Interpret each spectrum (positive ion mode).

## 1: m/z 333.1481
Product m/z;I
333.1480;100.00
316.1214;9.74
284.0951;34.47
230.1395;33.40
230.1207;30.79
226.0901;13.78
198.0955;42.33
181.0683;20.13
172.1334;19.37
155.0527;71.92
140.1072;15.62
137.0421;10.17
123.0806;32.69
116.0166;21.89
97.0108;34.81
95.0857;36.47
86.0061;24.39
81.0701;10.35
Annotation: Ion C14H25N2O5S+, likely [M+H]+ of C14H24N2O5S; structure open. Class: Carboxylic acids and derivatives. tR 9.4 min.
Fragment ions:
- 333.1480 precursor
- 316.1214 C14H22NO5S+
- 284.0951 C13H18NO4S+
- 230.1395 C11H20NO4+
- 230.1207 C11H20NO2S+
- 226.0901 C11H16NO2S+
- 198.0955 C10H16NOS+
- 181.0683 C10H13OS+
- 172.1334 C9H18NO2+
- 155.0527 C8H11OS+
- 140.1072 C8H14NO+
- 137.0421 C8H9S+
- 123.0806 C8H11O+
- 116.0166 C4H6NOS+
- 97.0108 C5H5S+
- 95.0857 C7H11+
- 86.0061 C3H4NS+
- 81.0701 C6H9+
Possible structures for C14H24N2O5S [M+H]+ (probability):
- COC(=O)CCCCCCC1NC(C(=O)NCC(=O)O)CS1 (in silico) 0.13
- none of these 0.87

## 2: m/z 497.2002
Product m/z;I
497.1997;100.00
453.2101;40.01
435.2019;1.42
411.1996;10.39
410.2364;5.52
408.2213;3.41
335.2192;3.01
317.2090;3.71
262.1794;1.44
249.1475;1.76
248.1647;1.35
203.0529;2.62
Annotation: Ion C22H34NaO11+, likely [M+Na]+ of C22H34O11; structure open. tR 9.4 min.
Fragment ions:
- 497.1997 precursor
- 453.2101 C21H34NaO9+
- 411.1996 C19H32NaO8+
- 335.2192 C18H32NaO4+
- 317.2090 C18H30NaO3+
- 249.1475 C13H22NaO3+
- 203.0529 C6H12NaO6+

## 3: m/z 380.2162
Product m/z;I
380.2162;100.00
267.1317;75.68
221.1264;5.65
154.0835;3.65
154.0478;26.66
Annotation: Ion C17H31N3NaO5+, likely [M+Na]+ of C17H31N3O5; structure open. tR 9.4 min.
Fragment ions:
- 380.2162 precursor
- 267.1317 C11H20N2NaO4+
- 221.1264 C10H18N2NaO2+
- 154.0835 C6H13NNaO2+
- 154.0478 C5H9NNaO3+

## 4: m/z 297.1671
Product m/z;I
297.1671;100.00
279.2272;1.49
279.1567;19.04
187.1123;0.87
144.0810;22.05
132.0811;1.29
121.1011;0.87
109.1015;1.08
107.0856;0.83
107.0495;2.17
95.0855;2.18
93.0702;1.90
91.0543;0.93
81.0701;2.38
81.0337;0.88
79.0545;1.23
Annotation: Tentative composition C14H26NaO5+. The call may need more than this one scan. tR 9.4 min.

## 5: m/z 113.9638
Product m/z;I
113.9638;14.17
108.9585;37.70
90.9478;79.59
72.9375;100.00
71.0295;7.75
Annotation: Probably not a sample metabolite as such: iron adduct ion, FeC2H4NO+. tR 9.5 min.

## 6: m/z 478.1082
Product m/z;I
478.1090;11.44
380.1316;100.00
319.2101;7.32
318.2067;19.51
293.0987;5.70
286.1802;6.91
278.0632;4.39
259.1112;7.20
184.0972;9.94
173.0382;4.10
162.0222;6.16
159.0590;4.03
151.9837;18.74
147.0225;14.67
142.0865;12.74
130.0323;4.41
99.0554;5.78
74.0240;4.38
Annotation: Mass differences fit H3PO4 to 380.1316. Small ions: 142.0865 C7H12NO2+, 99.0554 C4H7N2O+. Formula: undetermined. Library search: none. tR 9.5 min.

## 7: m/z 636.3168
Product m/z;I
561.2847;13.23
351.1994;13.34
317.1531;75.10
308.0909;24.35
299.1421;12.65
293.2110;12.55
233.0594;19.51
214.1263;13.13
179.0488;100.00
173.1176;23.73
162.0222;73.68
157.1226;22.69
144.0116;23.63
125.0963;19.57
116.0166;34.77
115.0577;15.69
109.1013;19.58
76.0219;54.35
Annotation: Ion C28H50N3O11S+, likely [M+H]+ of C28H49N3O11S; structure open. Class: Carboxylic acids and derivatives. tR 9.5 min.
Fragment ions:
- 561.2847 C26H45N2O9S+
- 351.1994 C20H31O3S+
- 299.1421 C14H23N2O3S+
- 293.2110 C18H29O3+
- 214.1263 C11H20NOS+
- 173.1176 C9H17O3+
- 162.0222 C5H8NO3S+
- 157.1226 C9H17O2+
- 144.0116 C5H6NO2S+
- 125.0963 C8H13O+
- 116.0166 C4H6NOS+
- 115.0577 C6H11S+
- 109.1013 C8H13+
- 76.0219 C2H6NS+

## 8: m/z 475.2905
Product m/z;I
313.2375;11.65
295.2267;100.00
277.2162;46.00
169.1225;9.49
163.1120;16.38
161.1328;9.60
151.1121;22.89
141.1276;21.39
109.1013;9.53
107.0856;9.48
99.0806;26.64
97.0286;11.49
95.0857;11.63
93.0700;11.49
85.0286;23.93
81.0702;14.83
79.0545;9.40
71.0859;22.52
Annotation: Tentative composition C24H43O9+. tR 9.5 min.
Fragment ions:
- 313.2375 C18H33O4+
- 295.2267 C18H31O3+
- 277.2162 C18H29O2+
- 169.1225 C10H17O2+
- 163.1120 C11H15O+
- 161.1328 C12H17+
- 151.1121 C10H15O+
- 141.1276 C9H17O+
- 109.1013 C8H13+
- 107.0856 C8H11+
- 99.0806 C6H11O+
- 97.0286 C5H5O2+
- 95.0857 C7H11+
- 93.0700 C7H9+
- 85.0286 C4H5O2+
- 81.0702 C6H9+
- 79.0545 C6H7+
- 71.0859 C5H11+

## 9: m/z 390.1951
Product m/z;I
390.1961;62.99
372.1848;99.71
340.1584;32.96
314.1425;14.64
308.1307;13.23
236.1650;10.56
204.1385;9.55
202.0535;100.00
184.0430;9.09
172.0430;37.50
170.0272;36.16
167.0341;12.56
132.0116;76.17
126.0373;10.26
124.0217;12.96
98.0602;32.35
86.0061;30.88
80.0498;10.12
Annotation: Ion C18H32NO6S+, likely [M+H]+ of C18H31NO6S; structure open. tR 9.5 min.
Fragment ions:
- 390.1961 precursor
- 372.1848 C18H30NO5S+
- 340.1584 C17H26NO4S+
- 314.1425 C15H24NO4S+
- 308.1307 C16H22NO3S+
- 236.1650 C14H22NO2+
- 204.1385 C13H18NO+
- 202.0535 C8H12NO3S+
- 184.0430 C8H10NO2S+
- 172.0430 C7H10NO2S+
- 170.0272 C7H8NO2S+
- 167.0341 C8H7O4+
- 132.0116 C4H6NO2S+
- 126.0373 C6H8NS+
- 124.0217 C6H6NS+
- 98.0602 C5H8NO+
- 86.0061 C3H4NS+
- 80.0498 C5H6N+

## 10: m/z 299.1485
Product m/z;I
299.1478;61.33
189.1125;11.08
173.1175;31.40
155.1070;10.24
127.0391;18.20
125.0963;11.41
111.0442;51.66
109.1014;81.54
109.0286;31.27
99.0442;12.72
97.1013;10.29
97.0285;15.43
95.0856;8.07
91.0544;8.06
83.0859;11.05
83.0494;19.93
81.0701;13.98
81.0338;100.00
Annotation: Tentative composition C15H23O6+. This scan alone may not settle the call. tR 9.6 min.
Fragment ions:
- 299.1478 precursor
- 189.1125 C9H17O4+
- 173.1175 C9H17O3+
- 155.1070 C9H15O2+
- 127.0391 C6H7O3+
- 125.0963 C8H13O+
- 111.0442 C6H7O2+
- 109.1014 C8H13+
- 109.0286 C6H5O2+
- 99.0442 C5H7O2+
- 97.1013 C7H13+
- 97.0285 C5H5O2+
- 95.0856 C7H11+
- 91.0544 C7H7+
- 83.0859 C6H11+
- 83.0494 C5H7O+
- 81.0701 C6H9+
- 81.0338 C5H5O+

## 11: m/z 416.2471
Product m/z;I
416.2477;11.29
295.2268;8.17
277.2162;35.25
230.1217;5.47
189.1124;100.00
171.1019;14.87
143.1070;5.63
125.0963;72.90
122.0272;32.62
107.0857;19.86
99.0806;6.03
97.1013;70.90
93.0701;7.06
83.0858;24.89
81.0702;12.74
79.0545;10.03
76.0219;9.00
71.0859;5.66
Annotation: Ion C21H38NO5S+, likely [M+H]+ of C21H37NO5S; structure open. tR 9.6 min.
Fragment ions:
- 416.2477 precursor
- 295.2268 C18H31O3+
- 277.2162 C18H29O2+
- 230.1217 C11H20NO2S+
- 189.1124 C9H17O4+
- 171.1019 C9H15O3+
- 143.1070 C8H15O2+
- 125.0963 C8H13O+
- 122.0272 C3H8NO2S+
- 107.0857 C8H11+
- 99.0806 C6H11O+
- 97.1013 C7H13+
- 93.0701 C7H9+
- 83.0858 C6H11+
- 81.0702 C6H9+
- 79.0545 C6H7+
- 76.0219 C2H6NS+
- 71.0859 C5H11+
Possible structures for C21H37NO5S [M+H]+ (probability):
- CCCCCC=CC(CC(=O)CCCCCCCC(=O)O)SCC(N)C(=O)O (in silico) 0.15
- none of these 0.85

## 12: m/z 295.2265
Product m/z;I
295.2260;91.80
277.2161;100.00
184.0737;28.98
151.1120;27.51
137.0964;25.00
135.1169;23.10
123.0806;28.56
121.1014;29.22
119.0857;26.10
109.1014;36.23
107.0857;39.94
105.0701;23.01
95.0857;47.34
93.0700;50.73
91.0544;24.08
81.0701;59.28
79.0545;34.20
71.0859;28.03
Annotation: Mass differences fit H2O to 277.2161. Small ions: 151.1120 C10H15O+, 137.0964 C9H13O+, 135.1169 C10H15+, 123.0806 C8H11O+, 121.1014 C9H13+, 119.0857 C9H11+, 109.1014 C8H13+, 107.0857 C8H11+, 105.0701 C8H9+, 95.0857 C7H11+, 93.0700 C7H9+, 91.0544 C7H7+, 81.0701 C6H9+, 79.0545 C6H7+, 71.0859 C5H11+. Possible markers: 91.0544 (benzyl or tropylium). Formula: undetermined. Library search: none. tR 9.6 min.

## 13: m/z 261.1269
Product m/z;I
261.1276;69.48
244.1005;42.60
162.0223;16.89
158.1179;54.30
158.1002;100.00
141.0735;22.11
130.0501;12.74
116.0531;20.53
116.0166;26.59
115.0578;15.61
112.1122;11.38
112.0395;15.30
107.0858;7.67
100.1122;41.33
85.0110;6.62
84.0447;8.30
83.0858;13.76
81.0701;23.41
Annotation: Tentatively 2-[(2-pentyl-1,3-thiazolidine-4-carbonyl)amino]acetic acid, CCCCCC1NC(C(=O)NCC(=O)O)CS1 or a related isomer (C11H20N2O3S, [M+H]+). Class: Carboxylic acids and derivatives. tR 9.6 min.
Fragment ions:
- 261.1276 precursor
- 244.1005 C11H18NO3S+
- 162.0223 C5H8NO3S+
- 158.1179 C8H16NO2+
- 158.1002 C8H16NS+
- 141.0735 C8H13S+
- 130.0501 C5H8NO3+
- 116.0531 C5H10NS+
- 116.0166 C4H6NOS+
- 115.0578 C6H11S+
- 112.1122 C7H14N+
- 112.0395 C5H6NO2+
- 107.0858 C8H11+
- 100.1122 C6H14N+
- 85.0110 C4H5S+
- 84.0447 C4H6NO+
- 83.0858 C6H11+
- 81.0701 C6H9+
Possible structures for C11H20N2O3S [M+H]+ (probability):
- 2-[(2-pentyl-1,3-thiazolidine-4-carbonyl)amino]acetic acid, CCCCCC1NC(C(=O)NCC(=O)O)CS1 0.65
- none of these 0.35

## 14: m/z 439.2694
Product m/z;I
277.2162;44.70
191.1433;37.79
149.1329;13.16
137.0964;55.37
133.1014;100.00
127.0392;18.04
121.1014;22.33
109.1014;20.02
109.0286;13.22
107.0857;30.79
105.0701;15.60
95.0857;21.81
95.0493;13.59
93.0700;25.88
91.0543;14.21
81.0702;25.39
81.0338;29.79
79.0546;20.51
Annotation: Composition C24H39O7+; not identified further. This scan alone may not settle the call. tR 9.6 min.
Fragment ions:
- 277.2162 C18H29O2+
- 191.1433 C13H19O+
- 149.1329 C11H17+
- 137.0964 C9H13O+
- 133.1014 C10H13+
- 127.0392 C6H7O3+
- 121.1014 C9H13+
- 109.1014 C8H13+
- 109.0286 C6H5O2+
- 107.0857 C8H11+
- 105.0701 C8H9+
- 95.0857 C7H11+
- 95.0493 C6H7O+
- 93.0700 C7H9+
- 91.0543 C7H7+
- 81.0702 C6H9+
- 81.0338 C5H5O+
- 79.0546 C6H7+

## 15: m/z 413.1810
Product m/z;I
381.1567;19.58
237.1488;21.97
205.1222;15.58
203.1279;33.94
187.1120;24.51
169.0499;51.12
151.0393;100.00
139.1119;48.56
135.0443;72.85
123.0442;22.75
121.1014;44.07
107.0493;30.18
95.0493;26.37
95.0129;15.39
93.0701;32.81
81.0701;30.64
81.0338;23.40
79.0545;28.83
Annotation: Ion C20H29O9+, likely [M+H]+ of C20H28O9; structure open. tR 9.7 min.
Fragment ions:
- 381.1567 C19H25O8+
- 237.1488 C14H21O3+
- 205.1222 C13H17O2+
- 203.1279 C10H19O4+
- 187.1120 C13H15O+
- 169.0499 C8H9O4+
- 151.0393 C8H7O3+
- 139.1119 C9H15O+
- 135.0443 C8H7O2+
- 123.0442 C7H7O2+
- 121.1014 C9H13+
- 107.0493 C7H7O+
- 95.0493 C6H7O+
- 95.0129 C5H3O2+
- 93.0701 C7H9+
- 81.0701 C6H9+
- 81.0338 C5H5O+
- 79.0545 C6H7+

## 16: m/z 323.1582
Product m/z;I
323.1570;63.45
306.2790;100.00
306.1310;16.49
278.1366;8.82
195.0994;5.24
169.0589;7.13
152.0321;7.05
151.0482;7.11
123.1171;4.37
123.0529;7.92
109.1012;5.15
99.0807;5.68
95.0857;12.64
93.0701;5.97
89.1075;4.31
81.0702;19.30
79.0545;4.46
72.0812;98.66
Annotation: Ion C14H24N2NaO5+, likely [M+Na]+ of C14H24N2O5; structure open. Class: Carboxylic acids and derivatives. Another ion of the same compound would help confirm this. tR 9.7 min.
Fragment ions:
- 323.1570 precursor
- 306.1310 C14H21NNaO5+
- 278.1366 C13H21NNaO4+
- 195.0994 C9H16NaO3+
- 169.0589 C5H10N2NaO3+
- 152.0321 C5H7NNaO3+
- 151.0482 C5H8N2NaO2+
- 123.1171 C9H15+
- 123.0529 C4H8N2NaO+
- 109.1012 C8H13+
- 99.0807 C6H11O+
- 95.0857 C7H11+
- 93.0701 C7H9+
- 89.1075 C4H13N2+
- 81.0702 C6H9+
- 79.0545 C6H7+
- 72.0812 C4H10N+

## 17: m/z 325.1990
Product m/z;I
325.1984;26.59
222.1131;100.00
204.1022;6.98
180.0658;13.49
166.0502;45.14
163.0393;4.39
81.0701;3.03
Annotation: Composition C16H30NaO5+; not identified further. This scan alone may not settle the call. Much of the strong signal is not assigned to this ion. tR 9.7 min.

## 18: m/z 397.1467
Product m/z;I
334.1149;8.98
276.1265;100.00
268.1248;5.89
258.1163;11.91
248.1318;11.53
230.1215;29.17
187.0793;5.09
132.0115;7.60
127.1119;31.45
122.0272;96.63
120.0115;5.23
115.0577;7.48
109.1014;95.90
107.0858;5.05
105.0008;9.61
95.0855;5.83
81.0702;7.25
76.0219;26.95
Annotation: Small ions: 127.1119 C8H15O+, 109.1014 C8H13+, 107.0858 C8H11+, 95.0855 C7H11+, 81.0702 C6H9+. Candidate ion formulas, none certain: C15H29N2O6S2+ (100% of fragment height). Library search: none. tR 9.7 min.

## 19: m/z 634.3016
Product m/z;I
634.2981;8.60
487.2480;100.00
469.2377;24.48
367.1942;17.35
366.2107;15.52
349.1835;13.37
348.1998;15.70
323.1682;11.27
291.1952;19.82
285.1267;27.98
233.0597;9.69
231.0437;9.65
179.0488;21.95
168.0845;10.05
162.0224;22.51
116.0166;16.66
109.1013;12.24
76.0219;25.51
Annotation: Ion C28H48N3O11S+, likely [M+H]+ of C28H47N3O11S; structure open. Class: Carboxylic acids and derivatives. tR 9.8 min.
Fragment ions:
- 634.2981 precursor
- 487.2480 C23H39N2O7S+
- 469.2377 C23H37N2O6S+
- 367.1942 C20H31O4S+
- 366.2107 C20H32NO3S+
- 349.1835 C20H29O3S+
- 348.1998 C20H30NO2S+
- 323.1682 C18H27O3S+
- 291.1952 C18H27O3+
- 168.0845 C9H14NS+
- 162.0224 C5H8NO3S+
- 116.0166 C4H6NOS+
- 109.1013 C8H13+
- 76.0219 C2H6NS+

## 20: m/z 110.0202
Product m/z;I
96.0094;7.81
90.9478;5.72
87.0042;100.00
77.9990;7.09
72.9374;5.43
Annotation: Probably not a sample metabolite as such: magnesium adduct ion, MgC2H4N3O+. This scan alone may not settle the call. tR 9.8 min.

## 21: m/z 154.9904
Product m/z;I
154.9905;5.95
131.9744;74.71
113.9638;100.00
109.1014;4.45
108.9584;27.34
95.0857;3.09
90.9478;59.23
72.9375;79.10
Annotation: Reads as inorganic or metal-containing ion. tR 9.8 min.

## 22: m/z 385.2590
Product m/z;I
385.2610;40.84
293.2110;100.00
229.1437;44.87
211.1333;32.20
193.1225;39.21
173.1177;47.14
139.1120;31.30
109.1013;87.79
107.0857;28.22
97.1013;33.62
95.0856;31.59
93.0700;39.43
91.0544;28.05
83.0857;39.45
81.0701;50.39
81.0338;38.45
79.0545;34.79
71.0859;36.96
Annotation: A weak lead: MG 18:3;O2, C21H36O6, [M+H]+. tR 9.8 min.
Fragment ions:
- 385.2610 precursor
- 293.2110 C18H29O3+
- 229.1437 C12H21O4+
- 211.1333 C12H19O3+
- 193.1225 C12H17O2+
- 173.1177 C9H17O3+
- 139.1120 C9H15O+
- 109.1013 C8H13+
- 107.0857 C8H11+
- 97.1013 C7H13+
- 95.0856 C7H11+
- 93.0700 C7H9+
- 91.0544 C7H7+
- 83.0857 C6H11+
- 81.0701 C6H9+
- 81.0338 C5H5O+
- 79.0545 C6H7+
- 71.0859 C5H11+

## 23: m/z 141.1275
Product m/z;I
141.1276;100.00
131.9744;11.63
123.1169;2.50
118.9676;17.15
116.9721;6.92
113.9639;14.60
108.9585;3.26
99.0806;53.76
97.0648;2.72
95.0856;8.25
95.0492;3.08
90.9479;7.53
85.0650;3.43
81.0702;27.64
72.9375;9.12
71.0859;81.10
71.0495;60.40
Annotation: Ion C9H17O+, likely [M+H]+ of C9H16O; structure open. tR 9.8 min.
Fragment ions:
- 141.1276 precursor
- 99.0806 C6H11O+
- 95.0856 C7H11+
- 85.0650 C5H9O+
- 81.0702 C6H9+
- 71.0859 C5H11+
- 71.0495 C4H7O+
Possible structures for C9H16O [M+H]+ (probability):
- 1-Nonen-4-one, C=CCC(=O)CCCCC 0.10
- none of these 0.90

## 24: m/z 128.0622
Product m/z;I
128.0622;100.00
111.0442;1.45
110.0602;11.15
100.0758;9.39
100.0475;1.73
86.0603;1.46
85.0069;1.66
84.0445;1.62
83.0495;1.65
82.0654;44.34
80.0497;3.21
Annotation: Formula: undetermined. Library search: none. tR 9.8 min.

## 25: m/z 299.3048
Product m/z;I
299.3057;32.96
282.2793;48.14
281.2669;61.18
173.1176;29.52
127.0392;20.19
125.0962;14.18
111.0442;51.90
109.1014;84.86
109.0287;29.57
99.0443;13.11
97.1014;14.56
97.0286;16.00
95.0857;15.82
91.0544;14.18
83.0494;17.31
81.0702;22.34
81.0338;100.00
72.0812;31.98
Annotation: Tentative composition C18H39N2O+. This scan alone may not settle the call. tR 9.8 min.
Fragment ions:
- 299.3057 precursor
- 282.2793 C18H36NO+
- 125.0962 C8H13O+
- 109.1014 C8H13+
- 97.1014 C7H13+
- 95.0857 C7H11+
- 91.0544 C7H7+
- 83.0494 C5H7O+
- 81.0702 C6H9+
- 81.0338 C5H5O+
- 72.0812 C4H10N+

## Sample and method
Organism or sample type: Solanum lycopersicum
Instrument: Q Exactive
Preparation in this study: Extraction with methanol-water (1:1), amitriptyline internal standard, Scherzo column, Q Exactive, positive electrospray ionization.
Material: Placenta
Extract: methanol-water (1:1)
Method: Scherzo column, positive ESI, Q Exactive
Study: Tomato Endophyte Positive Mode
